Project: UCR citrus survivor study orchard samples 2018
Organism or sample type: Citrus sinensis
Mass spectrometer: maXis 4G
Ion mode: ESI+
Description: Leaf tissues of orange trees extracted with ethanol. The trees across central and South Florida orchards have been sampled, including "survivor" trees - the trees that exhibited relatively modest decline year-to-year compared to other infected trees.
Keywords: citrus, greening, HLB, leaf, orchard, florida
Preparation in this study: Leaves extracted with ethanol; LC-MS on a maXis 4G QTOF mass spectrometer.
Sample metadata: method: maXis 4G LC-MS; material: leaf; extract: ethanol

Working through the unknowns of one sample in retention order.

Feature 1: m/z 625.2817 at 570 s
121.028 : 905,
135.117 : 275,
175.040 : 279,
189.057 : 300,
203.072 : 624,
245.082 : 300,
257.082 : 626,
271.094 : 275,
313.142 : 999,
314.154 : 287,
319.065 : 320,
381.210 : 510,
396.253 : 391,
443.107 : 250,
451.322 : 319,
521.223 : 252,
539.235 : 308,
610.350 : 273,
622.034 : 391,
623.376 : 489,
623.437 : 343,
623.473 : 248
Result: The ion is C38H41O8+. This scan alone may not settle the call.

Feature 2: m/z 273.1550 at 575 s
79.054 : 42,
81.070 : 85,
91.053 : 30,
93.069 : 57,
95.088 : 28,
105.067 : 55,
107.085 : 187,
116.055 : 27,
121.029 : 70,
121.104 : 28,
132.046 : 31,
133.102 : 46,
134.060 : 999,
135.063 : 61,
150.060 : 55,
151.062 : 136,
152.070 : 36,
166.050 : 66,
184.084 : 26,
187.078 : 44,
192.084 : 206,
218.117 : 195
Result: By mass alone: 93.069 C7H9+. Tentative formulas, best first: C11H21N4O4+ (67% of fragment height).

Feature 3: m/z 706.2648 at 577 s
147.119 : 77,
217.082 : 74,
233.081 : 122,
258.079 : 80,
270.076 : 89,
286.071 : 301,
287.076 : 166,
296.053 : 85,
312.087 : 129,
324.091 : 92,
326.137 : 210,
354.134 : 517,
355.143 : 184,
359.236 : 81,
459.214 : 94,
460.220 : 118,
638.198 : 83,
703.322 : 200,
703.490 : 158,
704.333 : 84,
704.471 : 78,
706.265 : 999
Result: Tentative formulas, best first: C41H40NO10+ (73% of fragment height).

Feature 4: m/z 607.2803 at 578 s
121.029 : 30,
181.090 : 28,
184.114 : 28,
194.097 : 53 [C14H12N+],
252.177 : 172,
253.179 : 28,
267.054 : 47,
280.059 : 81 [C16H10NO4+],
284.052 : 31,
296.093 : 40 [C17H14NO4+],
310.072 : 87 [C17H12NO5+],
310.107 : 531 [C18H16NO4+],
311.113 : 69,
325.093 : 33,
338.103 : 841 [C19H16NO5+],
339.108 : 206,
340.117 : 157 [C19H18NO5+],
346.242 : 32,
589.270 : 282 [C37H37N2O5+ (loss of H2O)],
590.270 : 131,
605.262 : 49,
607.279 : 999 [precursor]
Result: Tentative composition C37H39N2O6+.

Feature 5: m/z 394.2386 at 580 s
105.032 : 82,
120.045 : 143 [C7H6NO+],
121.028 : 999 [C7H5O2+],
122.030 : 62,
129.071 : 50 [C10H9+],
133.098 : 62,
134.059 : 71 [C8H8NO+],
147.115 : 54,
157.099 : 57,
161.027 : 45,
166.050 : 127 [C8H8NO3+],
197.135 : 37,
209.078 : 54,
213.053 : 38,
229.161 : 35,
233.034 : 43,
235.095 : 63,
254.120 : 138,
293.117 : 36,
311.149 : 41,
360.149 : 38,
394.237 : 48 [precursor]
Result: Tentative composition C25H32NO3+.

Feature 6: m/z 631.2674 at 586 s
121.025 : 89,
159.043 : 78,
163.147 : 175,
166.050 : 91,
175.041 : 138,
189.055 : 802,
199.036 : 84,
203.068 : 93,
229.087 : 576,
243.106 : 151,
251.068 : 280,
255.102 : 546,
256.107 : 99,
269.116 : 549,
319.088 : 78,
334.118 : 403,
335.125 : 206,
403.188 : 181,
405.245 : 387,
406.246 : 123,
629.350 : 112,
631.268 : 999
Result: No confident match or formula.

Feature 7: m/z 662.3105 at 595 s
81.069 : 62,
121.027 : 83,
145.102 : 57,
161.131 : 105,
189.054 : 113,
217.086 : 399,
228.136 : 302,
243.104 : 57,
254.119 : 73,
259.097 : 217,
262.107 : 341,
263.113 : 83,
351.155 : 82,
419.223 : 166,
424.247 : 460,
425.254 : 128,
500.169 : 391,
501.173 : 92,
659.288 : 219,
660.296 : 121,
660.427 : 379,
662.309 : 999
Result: By mass alone: 145.102 C11H13+. Tentative formulas, best first: C41H44NO7+ (82% of fragment height).

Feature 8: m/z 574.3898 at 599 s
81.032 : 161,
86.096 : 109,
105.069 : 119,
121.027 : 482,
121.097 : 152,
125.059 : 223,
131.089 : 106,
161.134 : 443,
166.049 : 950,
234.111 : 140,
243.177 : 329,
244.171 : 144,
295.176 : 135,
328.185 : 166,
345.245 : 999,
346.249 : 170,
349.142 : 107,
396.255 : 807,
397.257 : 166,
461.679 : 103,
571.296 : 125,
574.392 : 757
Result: By mass alone: 86.096 C5H12N+.

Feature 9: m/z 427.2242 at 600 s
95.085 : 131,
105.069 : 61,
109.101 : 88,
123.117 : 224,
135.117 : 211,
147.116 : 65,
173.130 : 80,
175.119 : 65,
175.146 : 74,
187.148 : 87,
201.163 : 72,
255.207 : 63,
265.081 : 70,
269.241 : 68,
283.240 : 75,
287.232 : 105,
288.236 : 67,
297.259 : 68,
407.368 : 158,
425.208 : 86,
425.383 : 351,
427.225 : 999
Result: By mass alone: 147.116 C11H15+, 135.117 C10H15+, 123.117 C9H15+, 109.101 C8H13+, 105.069 C8H9+, 95.085 C7H11+.

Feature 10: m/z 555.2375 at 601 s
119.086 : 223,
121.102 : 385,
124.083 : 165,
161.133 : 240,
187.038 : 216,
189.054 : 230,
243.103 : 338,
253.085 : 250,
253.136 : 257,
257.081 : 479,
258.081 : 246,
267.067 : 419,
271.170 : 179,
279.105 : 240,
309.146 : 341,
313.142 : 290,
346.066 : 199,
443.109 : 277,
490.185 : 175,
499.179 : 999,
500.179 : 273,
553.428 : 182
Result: By mass alone: 161.133 C12H17+, 121.102 C9H13+, 119.086 C9H11+.

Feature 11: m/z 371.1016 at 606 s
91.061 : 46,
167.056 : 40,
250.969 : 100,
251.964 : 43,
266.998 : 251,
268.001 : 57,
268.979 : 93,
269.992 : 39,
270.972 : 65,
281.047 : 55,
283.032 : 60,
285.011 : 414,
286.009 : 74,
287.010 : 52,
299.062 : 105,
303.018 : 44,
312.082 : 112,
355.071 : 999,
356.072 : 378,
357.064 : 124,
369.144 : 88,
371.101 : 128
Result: Reads as siloxane background ion.

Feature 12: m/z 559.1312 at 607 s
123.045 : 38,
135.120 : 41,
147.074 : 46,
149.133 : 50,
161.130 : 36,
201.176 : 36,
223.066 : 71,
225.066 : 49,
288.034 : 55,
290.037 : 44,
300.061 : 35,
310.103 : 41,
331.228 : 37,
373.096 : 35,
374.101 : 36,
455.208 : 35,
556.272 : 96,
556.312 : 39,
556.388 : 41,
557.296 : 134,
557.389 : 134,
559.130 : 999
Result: By mass alone: 149.133 C11H17+, 123.045 C7H7O2+.

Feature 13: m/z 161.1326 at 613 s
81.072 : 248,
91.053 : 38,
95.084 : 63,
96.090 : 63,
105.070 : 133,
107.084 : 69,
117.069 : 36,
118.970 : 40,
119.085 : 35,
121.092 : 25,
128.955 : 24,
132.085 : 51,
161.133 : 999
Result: The ion is C12H17+. This scan alone may not settle the call.

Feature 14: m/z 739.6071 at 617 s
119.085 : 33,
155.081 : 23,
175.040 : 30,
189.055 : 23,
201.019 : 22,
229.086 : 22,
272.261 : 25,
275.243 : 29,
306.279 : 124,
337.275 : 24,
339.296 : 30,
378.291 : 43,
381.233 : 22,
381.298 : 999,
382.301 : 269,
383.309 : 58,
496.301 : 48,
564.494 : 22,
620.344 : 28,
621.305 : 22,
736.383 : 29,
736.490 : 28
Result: Tentative composition C42H84NaO8+.

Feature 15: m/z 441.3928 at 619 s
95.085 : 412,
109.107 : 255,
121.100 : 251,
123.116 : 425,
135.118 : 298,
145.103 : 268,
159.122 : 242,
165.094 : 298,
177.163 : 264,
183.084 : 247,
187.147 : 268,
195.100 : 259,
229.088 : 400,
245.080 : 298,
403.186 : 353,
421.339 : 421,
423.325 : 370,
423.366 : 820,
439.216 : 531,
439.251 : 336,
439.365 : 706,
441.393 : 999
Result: Tentative composition C27H53O4+. This scan alone may not settle the call. Some main peaks are unassigned, so the spectrum may be mixed.
